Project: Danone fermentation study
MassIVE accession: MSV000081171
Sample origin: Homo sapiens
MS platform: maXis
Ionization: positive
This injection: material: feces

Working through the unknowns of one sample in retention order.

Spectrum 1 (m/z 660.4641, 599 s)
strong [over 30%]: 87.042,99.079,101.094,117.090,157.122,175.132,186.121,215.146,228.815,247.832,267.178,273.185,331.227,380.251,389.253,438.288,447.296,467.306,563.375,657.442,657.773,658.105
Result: By mass alone: 157.122 C9H17O2+.

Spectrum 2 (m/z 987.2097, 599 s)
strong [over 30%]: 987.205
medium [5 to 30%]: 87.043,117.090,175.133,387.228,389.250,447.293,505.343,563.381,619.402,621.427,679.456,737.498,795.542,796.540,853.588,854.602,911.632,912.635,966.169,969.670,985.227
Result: By mass alone: 117.090 C6H13O2+.

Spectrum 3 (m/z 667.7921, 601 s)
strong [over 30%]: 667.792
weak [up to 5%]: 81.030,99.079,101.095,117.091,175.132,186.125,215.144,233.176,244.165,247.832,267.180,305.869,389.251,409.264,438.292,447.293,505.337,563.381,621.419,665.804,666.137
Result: Reads as inorganic or metal-containing ion. This scan alone may not settle the call.

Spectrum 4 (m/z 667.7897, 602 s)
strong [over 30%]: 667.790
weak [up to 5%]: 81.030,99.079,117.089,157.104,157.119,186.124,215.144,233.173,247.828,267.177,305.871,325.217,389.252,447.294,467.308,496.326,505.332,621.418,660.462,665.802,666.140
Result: Reads as inorganic or metal-containing ion. This scan alone may not settle the call.

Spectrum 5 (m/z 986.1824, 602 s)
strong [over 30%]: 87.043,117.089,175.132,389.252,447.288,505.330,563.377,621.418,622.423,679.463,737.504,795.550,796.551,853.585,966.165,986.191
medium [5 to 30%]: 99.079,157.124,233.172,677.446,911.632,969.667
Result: By mass alone: 87.043 C4H7O2+.

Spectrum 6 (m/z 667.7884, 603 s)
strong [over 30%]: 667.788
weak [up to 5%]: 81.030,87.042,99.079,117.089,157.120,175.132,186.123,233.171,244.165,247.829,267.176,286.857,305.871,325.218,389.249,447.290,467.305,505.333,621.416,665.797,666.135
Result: Reads as inorganic or metal-containing ion. This scan alone may not settle the call.

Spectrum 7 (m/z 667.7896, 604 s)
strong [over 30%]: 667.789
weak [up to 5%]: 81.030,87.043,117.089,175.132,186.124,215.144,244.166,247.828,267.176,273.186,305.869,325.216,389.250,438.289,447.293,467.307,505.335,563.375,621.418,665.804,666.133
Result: Reads as inorganic or metal-containing ion. This scan alone may not settle the call.

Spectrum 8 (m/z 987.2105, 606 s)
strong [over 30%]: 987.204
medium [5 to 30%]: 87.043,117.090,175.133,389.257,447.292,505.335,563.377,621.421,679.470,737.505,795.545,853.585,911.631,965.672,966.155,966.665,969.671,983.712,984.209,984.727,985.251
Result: By mass alone: 117.090 C6H13O2+, 87.043 C4H7O2+.

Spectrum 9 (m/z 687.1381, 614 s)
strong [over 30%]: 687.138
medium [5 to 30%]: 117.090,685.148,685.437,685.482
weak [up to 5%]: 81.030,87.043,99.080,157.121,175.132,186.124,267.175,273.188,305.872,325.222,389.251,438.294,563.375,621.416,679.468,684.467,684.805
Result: By mass alone: 87.043 C4H7O2+.

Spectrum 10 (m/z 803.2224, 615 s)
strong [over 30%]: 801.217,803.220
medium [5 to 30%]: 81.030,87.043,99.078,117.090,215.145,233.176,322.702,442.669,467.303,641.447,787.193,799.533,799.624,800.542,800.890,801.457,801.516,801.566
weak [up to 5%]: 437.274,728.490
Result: By mass alone: 117.090 C6H13O2+, 87.043 C4H7O2+.

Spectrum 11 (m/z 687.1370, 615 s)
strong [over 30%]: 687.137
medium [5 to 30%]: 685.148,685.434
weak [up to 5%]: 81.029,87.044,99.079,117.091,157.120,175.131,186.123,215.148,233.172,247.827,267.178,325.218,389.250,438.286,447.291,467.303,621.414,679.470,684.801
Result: By mass alone: 117.091 C6H13O2+, 87.044 C4H7O2+.

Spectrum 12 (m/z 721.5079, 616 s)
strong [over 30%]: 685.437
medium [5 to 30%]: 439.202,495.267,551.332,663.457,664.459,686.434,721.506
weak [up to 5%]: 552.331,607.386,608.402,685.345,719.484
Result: Best ion formula, uncertain: C44H70N2O4P+. Another ion of the same compound would help confirm this. Much of the strong signal is not assigned to this ion.

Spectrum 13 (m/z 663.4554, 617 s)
strong [over 30%]: 327.078,383.139 [C22H24O4P+],439.204,495.265 [C30H40O4P+],496.269,551.332,552.332 [C34H49O4P+•],607.396,663.451 [C42H64O4P+ (precursor)]
medium [5 to 30%]: 251.048,305.871,325.200,328.084,365.134,380.251,384.143,440.212,497.280 [C30H42O4P+],553.337,608.393 [C38H57O4P+•],661.454,661.951
Result: The ion is C42H64O4P+. This scan alone may not settle the call.

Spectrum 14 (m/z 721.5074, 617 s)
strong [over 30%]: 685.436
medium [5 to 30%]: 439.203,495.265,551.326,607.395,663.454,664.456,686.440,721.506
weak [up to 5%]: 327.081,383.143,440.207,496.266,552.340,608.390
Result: Best ion formula, uncertain: C44H70N2O4P+. Another ion of the same compound would help confirm this. Much of the strong signal is not assigned to this ion.

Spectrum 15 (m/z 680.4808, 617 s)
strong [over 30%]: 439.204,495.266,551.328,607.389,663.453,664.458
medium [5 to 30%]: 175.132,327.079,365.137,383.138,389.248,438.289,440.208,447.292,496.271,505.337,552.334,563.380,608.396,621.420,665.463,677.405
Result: Best ion formula, uncertain: C42H67NO4P+.

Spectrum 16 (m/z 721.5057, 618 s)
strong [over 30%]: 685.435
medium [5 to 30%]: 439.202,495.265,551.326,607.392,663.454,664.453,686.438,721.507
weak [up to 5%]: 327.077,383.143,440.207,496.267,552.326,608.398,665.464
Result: Best ion formula, uncertain: C44H70N2O4P+. Another ion of the same compound would help confirm this. Much of the strong signal is not assigned to this ion.

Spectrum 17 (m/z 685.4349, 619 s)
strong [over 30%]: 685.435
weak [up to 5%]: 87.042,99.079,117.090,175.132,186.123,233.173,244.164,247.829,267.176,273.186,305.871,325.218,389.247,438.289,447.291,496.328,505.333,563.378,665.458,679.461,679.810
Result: Best ion formula, uncertain: C42H63NaO4P+. Another ion of the same compound would help confirm this.

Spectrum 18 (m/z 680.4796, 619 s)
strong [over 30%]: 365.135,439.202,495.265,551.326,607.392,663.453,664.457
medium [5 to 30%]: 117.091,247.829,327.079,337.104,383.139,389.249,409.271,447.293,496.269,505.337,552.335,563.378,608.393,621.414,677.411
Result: Best ion formula, uncertain: C42H67NO4P+.

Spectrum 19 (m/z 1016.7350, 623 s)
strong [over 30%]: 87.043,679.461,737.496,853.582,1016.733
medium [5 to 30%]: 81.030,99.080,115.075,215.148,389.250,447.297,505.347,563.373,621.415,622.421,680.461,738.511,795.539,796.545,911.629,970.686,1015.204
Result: Mass differences fit C2H6O to 970.686. By mass alone: 115.075 C6H11O2+, 99.080 C6H11O+, 87.043 C4H7O2+.

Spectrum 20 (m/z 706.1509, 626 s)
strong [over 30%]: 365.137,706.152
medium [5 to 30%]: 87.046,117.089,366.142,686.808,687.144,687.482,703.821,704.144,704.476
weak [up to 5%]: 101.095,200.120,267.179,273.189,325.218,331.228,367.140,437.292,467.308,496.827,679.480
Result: Not annotated.

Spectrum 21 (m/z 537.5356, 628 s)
strong [over 30%]: 282.278 [C18H36NO+],537.536 [C34H69N2O2+ (precursor)]
medium [5 to 30%]: 281.293 [C18H37N2+],283.281,299.305 [C18H39N2O+]
weak [up to 5%]: 300.309
Result: Tentatively N-[2-(hexadecanoylamino)ethyl]hexadecanamide, CCCCCCCCCCCCCCCC(=O)NCCNC(=O)CCCCCCCCCCCCCCC or a related isomer (C34H68N2O2, [M+H]+). Class: Fatty Acyls.
Candidates for C34H68N2O2 [M+H]+, with the chance of each: N-[2-(hexadecanoylamino)ethyl]hexadecanamide, CCCCCCCCCCCCCCCC(=O)NCCNC(=O)CCCCCCCCCCCCCCC 68%; not listed 32%

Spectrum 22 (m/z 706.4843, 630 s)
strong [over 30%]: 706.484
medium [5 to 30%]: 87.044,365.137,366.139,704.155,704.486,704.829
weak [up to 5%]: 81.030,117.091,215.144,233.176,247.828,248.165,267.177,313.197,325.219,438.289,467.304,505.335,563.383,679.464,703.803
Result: By mass alone: 117.091 C6H13O2+, 87.044 C4H7O2+.
